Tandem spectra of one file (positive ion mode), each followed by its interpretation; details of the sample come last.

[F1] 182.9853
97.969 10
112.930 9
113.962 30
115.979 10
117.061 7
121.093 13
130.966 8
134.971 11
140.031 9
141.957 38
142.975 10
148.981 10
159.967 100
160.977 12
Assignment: Reads as inorganic or metal-containing ion. Confidence 0.80. It comes off at 2.3 min.

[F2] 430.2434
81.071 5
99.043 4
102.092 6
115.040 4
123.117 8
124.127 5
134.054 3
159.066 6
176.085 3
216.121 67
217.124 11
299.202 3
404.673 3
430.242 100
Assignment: [M+H]+ of C21H35NO8; best candidate, uncertain: COC(=O)CCC(=O)OCCN1C(C)(C)CC(OC(=O)CCC(=O)OC)CC1(C)C. This scan alone may not settle the call. Confidence 0.57. It comes off at 2.2 min.
Candidates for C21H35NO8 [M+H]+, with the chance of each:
  COC(=O)CCC(=O)OCCN1C(C)(C)CC(OC(=O)CCC(=O)OC)CC1(C)C (0.57)
  none of these (0.43)
Fragment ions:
  m/z 99.043 C5H7O2+
  m/z 123.117 C9H15+
  m/z 216.121 C10H18NO4+
  m/z 430.242 C21H36NO8+ (precursor)

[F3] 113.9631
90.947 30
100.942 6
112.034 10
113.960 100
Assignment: Likely iron adduct ion: FeC2H4NO+. This scan alone may not settle the call. Confidence 0.92. It comes off at 2.3 min.

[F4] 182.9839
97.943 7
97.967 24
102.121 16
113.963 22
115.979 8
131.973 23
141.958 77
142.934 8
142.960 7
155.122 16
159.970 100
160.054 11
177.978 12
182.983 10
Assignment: Reads as inorganic or metal-containing ion. Confidence 0.80. It comes off at 1.8 min.

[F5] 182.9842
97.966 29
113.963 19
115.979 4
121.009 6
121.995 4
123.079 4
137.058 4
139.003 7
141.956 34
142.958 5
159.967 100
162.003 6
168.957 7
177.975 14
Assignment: Reads as inorganic or metal-containing ion. Confidence 0.80. It comes off at 1.9 min.

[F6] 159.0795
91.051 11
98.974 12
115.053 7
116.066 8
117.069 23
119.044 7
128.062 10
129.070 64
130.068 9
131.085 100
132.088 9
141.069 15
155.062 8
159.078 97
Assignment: Likely formula C11H10O ([M+H]+, ion C11H11O+). Confidence 0.82. It comes off at 2.2 min.
Candidates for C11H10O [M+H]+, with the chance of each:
  2-naphthalenemethanol, OCc1ccc2ccccc2c1 (0.22)
  none of these (0.78)
Fragment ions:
  m/z 115.053 C9H7+ (C2H4O lost)
  m/z 117.069 C9H9+ (C2H2O lost)
  m/z 128.062 C10H8+•
  m/z 129.070 C10H9+ (CH2O lost)
  m/z 131.085 C10H11+ (CO lost)
  m/z 141.069 C11H9+ (H2O lost)
  m/z 159.078 C11H11O+ (precursor)

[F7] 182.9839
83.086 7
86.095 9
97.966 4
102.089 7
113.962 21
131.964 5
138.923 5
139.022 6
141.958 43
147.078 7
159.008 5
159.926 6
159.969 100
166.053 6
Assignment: Reads as inorganic or metal-containing ion. Confidence 0.80. It comes off at 2.1 min.

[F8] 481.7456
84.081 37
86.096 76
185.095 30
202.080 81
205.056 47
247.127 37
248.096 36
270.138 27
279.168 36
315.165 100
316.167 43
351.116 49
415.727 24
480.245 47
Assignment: Fragments with one fitting formula: 86.096 C5H12N+, 84.081 C5H10N+. It comes off at 2.1 min.

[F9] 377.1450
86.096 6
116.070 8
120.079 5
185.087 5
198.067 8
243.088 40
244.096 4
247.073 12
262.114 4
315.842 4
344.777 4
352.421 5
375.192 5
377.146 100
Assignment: Fragments with one fitting formula: 120.079 C8H10N+, 116.070 C5H10NO2+, 86.096 C5H12N+. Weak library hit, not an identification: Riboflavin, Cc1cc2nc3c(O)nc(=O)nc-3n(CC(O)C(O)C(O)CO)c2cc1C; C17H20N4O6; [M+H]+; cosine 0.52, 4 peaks. It comes off at 2.0 min.

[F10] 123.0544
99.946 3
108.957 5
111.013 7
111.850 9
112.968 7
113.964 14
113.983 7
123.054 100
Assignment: Best ion formula, uncertain: C6H7N2O+. This scan alone may not settle the call. It comes off at 2.1 min.

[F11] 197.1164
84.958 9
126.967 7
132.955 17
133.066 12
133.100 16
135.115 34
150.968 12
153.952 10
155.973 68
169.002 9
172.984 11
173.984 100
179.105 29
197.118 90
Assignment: Neutral losses: H2O to 179.105, CH2O2 + H2O to 133.100. Fragments with one fitting formula: 133.100 C10H13+. It comes off at 2.2 min.

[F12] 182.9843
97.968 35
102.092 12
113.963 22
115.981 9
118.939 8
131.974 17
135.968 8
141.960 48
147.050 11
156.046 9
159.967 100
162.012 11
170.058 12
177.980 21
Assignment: Reads as inorganic or metal-containing ion. Confidence 0.80. It comes off at 1.9 min.

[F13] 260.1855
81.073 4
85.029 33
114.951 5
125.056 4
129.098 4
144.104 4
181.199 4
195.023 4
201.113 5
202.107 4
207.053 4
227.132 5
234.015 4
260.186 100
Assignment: The ion is C13H26NO4+. It comes off at 2.2 min.

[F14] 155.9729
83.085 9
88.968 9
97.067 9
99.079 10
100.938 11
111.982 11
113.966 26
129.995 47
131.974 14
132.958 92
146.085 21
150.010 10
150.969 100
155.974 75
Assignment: Reads as inorganic or metal-containing ion. Confidence 0.80. It comes off at 1.8 min.

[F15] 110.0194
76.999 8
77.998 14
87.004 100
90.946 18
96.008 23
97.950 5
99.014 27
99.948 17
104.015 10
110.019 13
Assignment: Likely magnesium adduct ion: MgC2H7O2Na+. This scan alone may not settle the call. Confidence 0.77. It comes off at 2.4 min.

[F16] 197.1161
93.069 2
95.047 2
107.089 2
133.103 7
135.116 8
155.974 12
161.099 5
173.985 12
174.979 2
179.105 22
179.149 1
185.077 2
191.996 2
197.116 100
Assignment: [M+H]+ of C11H16O3; best candidate, uncertain: Loliolide, CC1(C)CC(O)CC2(C)OC(=O)C=C12. It comes off at 2.3 min.

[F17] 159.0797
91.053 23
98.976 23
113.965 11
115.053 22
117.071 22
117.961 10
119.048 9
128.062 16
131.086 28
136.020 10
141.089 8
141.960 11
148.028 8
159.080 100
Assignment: The ion is C11H11O+. It comes off at 2.2 min.

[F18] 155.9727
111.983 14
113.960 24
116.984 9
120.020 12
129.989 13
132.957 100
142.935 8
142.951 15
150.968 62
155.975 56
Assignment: Reads as inorganic or metal-containing ion. Confidence 0.80. It comes off at 1.8 min.

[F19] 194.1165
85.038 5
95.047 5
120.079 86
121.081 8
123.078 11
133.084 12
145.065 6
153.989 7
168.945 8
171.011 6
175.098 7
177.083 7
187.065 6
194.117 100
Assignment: Best ion formula, uncertain: C11H16NO2+. Much of the strong signal is not assigned to this ion. It comes off at 2.0 min.

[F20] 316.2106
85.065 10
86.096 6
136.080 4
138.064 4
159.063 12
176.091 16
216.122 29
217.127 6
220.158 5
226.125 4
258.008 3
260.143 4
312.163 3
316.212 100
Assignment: Likely formula C16H29NO5 ([M+H]+, ion C16H30NO5+). Confidence 0.79. It comes off at 1.8 min.
Candidates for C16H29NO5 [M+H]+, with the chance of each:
  COC(=O)CCC(=O)OCCN1C(C)(C)CC(O)CC1(C)C (0.39)
  C=C(CC(=O)OC)OOCCN1C(C)(C)CC(O)CC1(C)C (0.19)
  none of these (0.42)
Fragment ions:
  m/z 85.065 C5H9O+
  m/z 86.096 C5H12N+
  m/z 176.091 C7H14NO4+ (C9H16O lost)
  m/z 216.122 C10H18NO4+ (C6H12O lost)
  m/z 316.212 C16H30NO5+ (precursor)

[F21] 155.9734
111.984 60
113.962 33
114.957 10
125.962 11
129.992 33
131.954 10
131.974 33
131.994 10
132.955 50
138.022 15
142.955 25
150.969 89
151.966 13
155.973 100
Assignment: Reads as inorganic or metal-containing ion. Confidence 0.80. It comes off at 1.8 min.

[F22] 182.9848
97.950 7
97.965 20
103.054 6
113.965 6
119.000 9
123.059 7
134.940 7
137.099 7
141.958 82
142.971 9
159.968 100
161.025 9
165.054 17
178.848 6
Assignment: Reads as inorganic or metal-containing ion. Confidence 0.80. It comes off at 2.0 min.

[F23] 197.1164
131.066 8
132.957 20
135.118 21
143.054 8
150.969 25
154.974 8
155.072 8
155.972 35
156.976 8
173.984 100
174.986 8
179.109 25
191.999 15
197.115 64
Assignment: The ion is C11H17O3+. Much of the strong signal is not assigned to this ion. It comes off at 2.2 min.

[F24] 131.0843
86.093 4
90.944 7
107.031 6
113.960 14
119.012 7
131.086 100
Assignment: Best ion formula, uncertain: C10H11+. This scan alone may not settle the call. It comes off at 2.4 min.

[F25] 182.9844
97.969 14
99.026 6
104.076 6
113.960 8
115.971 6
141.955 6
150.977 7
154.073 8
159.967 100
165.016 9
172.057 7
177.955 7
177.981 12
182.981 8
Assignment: Reads as inorganic or metal-containing ion. Confidence 0.80. It comes off at 2.2 min.

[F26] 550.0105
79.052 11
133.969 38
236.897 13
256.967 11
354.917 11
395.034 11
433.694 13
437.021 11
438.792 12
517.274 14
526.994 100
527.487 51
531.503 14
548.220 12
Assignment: Unassigned. It comes off at 2.5 min.

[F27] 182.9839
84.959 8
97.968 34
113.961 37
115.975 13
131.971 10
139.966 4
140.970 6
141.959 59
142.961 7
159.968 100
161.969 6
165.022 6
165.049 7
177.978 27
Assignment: Reads as inorganic or metal-containing ion. Confidence 0.80. It comes off at 1.7 min.

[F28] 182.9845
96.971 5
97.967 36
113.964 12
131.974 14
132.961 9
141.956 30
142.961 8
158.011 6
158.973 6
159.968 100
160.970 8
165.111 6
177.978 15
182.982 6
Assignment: Reads as inorganic or metal-containing ion. Confidence 0.80. It comes off at 1.8 min.

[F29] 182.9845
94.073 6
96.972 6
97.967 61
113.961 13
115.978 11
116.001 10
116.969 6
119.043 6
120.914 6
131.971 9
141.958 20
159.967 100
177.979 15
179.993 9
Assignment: Reads as inorganic or metal-containing ion. Confidence 0.80. It comes off at 1.8 min.

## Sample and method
Organism: Mus musculus
Instrument: maXis
Data set: CalTech murine model autism study
Accession: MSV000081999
